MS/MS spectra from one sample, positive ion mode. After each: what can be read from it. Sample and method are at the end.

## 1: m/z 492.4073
mz 59.0613, int 17; mz 60.0817, int 6, label C3H10N+; mz 88.1128, int 11, label C5H14N+; mz 91.9312, int 3; mz 102.1284, int 100, label C6H16N+; mz 103.1315, int 5
Which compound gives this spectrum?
Ion formula probably C30H54NO4+. Estimated probability 0.65. Elutes at 6.4 min.

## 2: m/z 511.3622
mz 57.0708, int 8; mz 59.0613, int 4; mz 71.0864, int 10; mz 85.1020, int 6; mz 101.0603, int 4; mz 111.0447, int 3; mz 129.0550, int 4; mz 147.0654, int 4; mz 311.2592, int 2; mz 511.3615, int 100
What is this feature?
Fragments with one fitting formula: 85.1020 C6H13+, 71.0864 C5H11+, 59.0613 C2H7N2+, 57.0708 C4H9+. Formula: undetermined. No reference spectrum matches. Elutes at 6.4 min.

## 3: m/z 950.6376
mz 161.0962, int 2; mz 163.1122, int 2; mz 184.0738, int 2; mz 188.0835, int 3; mz 203.1071, int 19, label C13H15O2+; mz 219.1746, int 3; mz 259.1696, int 100, label C17H23O2+; mz 260.1729, int 12; mz 267.1228, int 2
Which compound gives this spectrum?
Ion formula probably C56H88NO11+. Estimated probability 0.51. Elutes at 6.4 min.

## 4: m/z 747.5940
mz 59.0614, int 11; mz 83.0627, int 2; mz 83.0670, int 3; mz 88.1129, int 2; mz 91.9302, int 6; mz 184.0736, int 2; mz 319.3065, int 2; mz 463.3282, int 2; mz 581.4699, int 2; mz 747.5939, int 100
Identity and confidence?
Fragments with one fitting formula: 88.1129 C5H14N+, 59.0614 C2H7N2+. Formula: undetermined. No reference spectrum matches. Elutes at 6.4 min.

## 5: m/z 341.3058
mz 57.0708, int 39, label C4H9+; mz 71.0863, int 34, label C5H11+; mz 81.0706, int 15, label C6H9+; mz 85.1019, int 22, label C6H13+; mz 95.0862, int 24, label C7H11+; mz 97.1019, int 15, label C7H13+; mz 109.1017, int 14, label C8H13+; mz 283.2647, int 22, label C18H35O2+ (C3H6O lost); mz 301.1417, int 88; mz 341.3058, int 100, label C21H41O3+ (precursor)
Which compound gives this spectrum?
Ion formula probably C21H41O3+. Estimated probability 0.79. Elutes at 6.4 min.

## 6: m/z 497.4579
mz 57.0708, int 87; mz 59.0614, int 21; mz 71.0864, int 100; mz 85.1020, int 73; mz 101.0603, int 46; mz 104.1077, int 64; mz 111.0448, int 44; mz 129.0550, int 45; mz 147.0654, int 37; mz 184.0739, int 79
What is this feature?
Fragments with one fitting formula: 104.1077 C5H14NO+, 85.1020 C6H13+, 71.0864 C5H11+, 59.0614 C2H7N2+, 57.0708 C4H9+. Possible markers: 104.1077 (choline). Formula: undetermined. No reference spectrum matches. Elutes at 6.4 min.

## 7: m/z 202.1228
mz 102.0919, int 1; mz 145.0887, int 1; mz 173.0836, int 1; mz 174.0916, int 43, label C11H12NO+ (C2H4 lost); mz 175.0950, int 4; mz 202.1229, int 100, label C13H16NO+ (precursor)
Annotation?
Tentatively 6-ethoxy-2,4-dimethylquinoline, CCOc1ccc2nc(C)cc(C)c2c1 (C13H15NO, [M+H]+). Estimated probability 0.66. Elutes at 6.5 min.
Chance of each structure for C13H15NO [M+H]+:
0.66 6-ethoxy-2,4-dimethylquinoline, CCOc1ccc2nc(C)cc(C)c2c1
0.34 none of these

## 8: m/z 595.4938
mz 59.0613, int 100; mz 67.0551, int 18, label C5H7+; mz 69.0707, int 19, label C5H9+; mz 81.0706, int 30, label C6H9+; mz 93.0705, int 15, label C7H9+; mz 95.0862, int 22, label C7H11+; mz 97.1019, int 14, label C7H13+; mz 121.1016, int 23, label C9H13+; mz 559.4722, int 16, label C36H63O4+ (2 H2O lost); mz 577.4814, int 15
What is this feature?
Ion formula probably C36H67O6+. Estimated probability 0.79. Elutes at 6.5 min.

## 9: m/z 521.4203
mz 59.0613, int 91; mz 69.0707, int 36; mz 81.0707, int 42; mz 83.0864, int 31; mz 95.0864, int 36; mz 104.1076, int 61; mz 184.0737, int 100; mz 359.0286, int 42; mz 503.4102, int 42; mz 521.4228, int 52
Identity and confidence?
Precursor loses H2O to 503.4102. Fragments with one fitting formula: 104.1076 C5H14NO+, 95.0864 C7H11+, 83.0864 C6H11+, 81.0707 C6H9+, 69.0707 C5H9+, 59.0613 C2H7N2+. Possible markers: 104.1076 (choline). Formula: undetermined. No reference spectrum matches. Elutes at 6.6 min.

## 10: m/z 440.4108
mz 57.0708, int 21, label C4H9+; mz 71.0864, int 30, label C5H11+; mz 80.9486, int 24; mz 102.0919, int 25, label C5H12NO+; mz 147.0653, int 17; mz 175.0452, int 31; mz 283.2632, int 38, label C18H35O2+ (C9H19NO lost); mz 340.3223, int 57, label C21H42NO2+ (C6H12O lost); mz 381.2988, int 22; mz 440.4114, int 100, label C27H54NO3+ (precursor)
Which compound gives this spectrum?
C27H54NO3+; most likely C27H53NO3 as [M+H]+. No structure assigned. This scan alone may not settle the call. Estimated probability 0.90. Elutes at 6.6 min.
Chance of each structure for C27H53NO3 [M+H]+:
0.18 CCCCCCCCCCCCCCCC(=O)OCCN1C(C)(C)CC(O)CC1(C)C (in silico)
0.82 none of these

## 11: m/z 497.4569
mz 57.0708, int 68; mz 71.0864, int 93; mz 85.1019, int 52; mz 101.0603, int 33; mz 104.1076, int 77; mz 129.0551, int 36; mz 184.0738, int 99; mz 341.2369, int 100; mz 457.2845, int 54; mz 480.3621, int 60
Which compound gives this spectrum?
Fragments with one fitting formula: 104.1076 C5H14NO+, 85.1019 C6H13+, 71.0864 C5H11+, 57.0708 C4H9+. Possible markers: 104.1076 (choline). Formula: undetermined. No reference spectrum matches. Elutes at 6.6 min.

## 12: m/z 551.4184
mz 59.0612, int 5, label C2H7N2+; mz 86.0971, int 6, label C5H12N+; mz 91.9309, int 6; mz 104.1076, int 15, label C5H14NO+; mz 125.0001, int 2, label C2H6O4P+; mz 184.0737, int 18; mz 443.3498, int 6; mz 523.4250, int 27, label C27H60N2O5P+ (CO lost); mz 524.4288, int 6; mz 551.4200, int 100, label C28H60N2O6P+ (precursor)
Which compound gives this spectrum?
Ion formula probably C28H60N2O6P+. Estimated probability 0.75. Elutes at 6.8 min.
Chance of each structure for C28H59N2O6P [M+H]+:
0.16 CCCCCCCCCCCCCCCCCC(=O)NCC(COP(=O)([O-])OCC[N+](C)(C)C)OCC
0.84 none of these

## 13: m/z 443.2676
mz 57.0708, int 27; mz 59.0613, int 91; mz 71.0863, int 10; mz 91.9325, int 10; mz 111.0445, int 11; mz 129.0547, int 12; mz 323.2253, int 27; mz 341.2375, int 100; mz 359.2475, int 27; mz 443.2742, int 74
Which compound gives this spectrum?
Fragments with one fitting formula: 71.0863 C5H11+, 59.0613 C2H7N2+, 57.0708 C4H9+. Tentative formulas, best first: C22H40N2O5P+ (score 0.11, explains 92%). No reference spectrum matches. Elutes at 6.8 min.

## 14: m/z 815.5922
mz 86.0973, int 6, label C5H12N+; mz 184.0740, int 39; mz 323.2251, int 26; mz 324.2294, int 4; mz 341.2369, int 100; mz 342.2392, int 14; mz 359.2476, int 36; mz 397.2646, int 8; mz 457.2840, int 60; mz 458.2877, int 10
Best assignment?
Ion formula probably C44H84N2O9P+. This ion alone may not settle the call. Estimated probability 0.50. Elutes at 6.8 min.

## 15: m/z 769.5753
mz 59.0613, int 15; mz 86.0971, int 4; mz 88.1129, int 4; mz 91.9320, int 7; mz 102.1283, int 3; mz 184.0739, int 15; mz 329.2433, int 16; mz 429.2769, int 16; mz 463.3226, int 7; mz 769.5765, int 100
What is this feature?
Fragments with one fitting formula: 102.1283 C6H16N+, 88.1129 C5H14N+, 86.0971 C5H12N+, 59.0613 C2H7N2+. Formula: undetermined. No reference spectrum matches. Elutes at 6.8 min.

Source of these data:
Organism or sample type: Homo sapiens
Instrument: Q-Exactive
Study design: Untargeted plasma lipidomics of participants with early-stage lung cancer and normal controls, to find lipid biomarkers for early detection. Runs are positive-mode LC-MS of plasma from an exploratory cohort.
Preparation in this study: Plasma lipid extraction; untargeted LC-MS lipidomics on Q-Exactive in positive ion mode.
Method: positive mode LC-MS, Q-Exactive
Clinical group: normal control
Material: plasma
Study: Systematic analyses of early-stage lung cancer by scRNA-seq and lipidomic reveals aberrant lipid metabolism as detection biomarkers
